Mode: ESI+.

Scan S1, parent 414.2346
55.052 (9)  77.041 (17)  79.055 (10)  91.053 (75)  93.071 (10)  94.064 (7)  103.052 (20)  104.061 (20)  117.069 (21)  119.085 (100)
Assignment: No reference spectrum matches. No formula scored well. Low-mass fragments fit 93.071 C7H9+, 79.055 C6H7+. Retention time: 2.2 min.

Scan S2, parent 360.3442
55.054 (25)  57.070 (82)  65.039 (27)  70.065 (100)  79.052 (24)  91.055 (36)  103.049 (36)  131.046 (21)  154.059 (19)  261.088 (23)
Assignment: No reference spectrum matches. No formula scored well. Low-mass fragments fit 70.065 C4H8N+, 65.039 C5H5+, 57.070 C4H9+, 55.054 C4H7+. Possible markers: 70.065 (proline immonium). Retention time: 2.3 min.

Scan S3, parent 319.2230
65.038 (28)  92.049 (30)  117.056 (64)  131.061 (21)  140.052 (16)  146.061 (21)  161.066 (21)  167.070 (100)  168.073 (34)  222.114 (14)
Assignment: Ion formula C18H32NaO3+; adduct and structure open. This ion alone may not settle the call. Much of the strong signal is not assigned to this ion. Retention time: 2.5 min.

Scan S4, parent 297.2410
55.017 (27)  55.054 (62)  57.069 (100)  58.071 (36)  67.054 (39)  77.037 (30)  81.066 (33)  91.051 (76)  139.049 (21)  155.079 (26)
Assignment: Best ion formula, uncertain: C18H33O3+. Much of the strong signal is not assigned to this ion. Retention time: 2.6 min.

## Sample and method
Organism or sample type: Antarctic bacteria
MS platform: Agilent QTOF
Study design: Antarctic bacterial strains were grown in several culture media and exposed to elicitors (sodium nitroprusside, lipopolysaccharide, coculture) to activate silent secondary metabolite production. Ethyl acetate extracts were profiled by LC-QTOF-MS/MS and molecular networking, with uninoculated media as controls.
Sample: treatment: lipopolysaccharide (LPS); medium: M2
Dataset: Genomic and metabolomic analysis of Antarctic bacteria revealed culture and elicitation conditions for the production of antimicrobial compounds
Tags: Metabolome, Antarctic, Bacteria
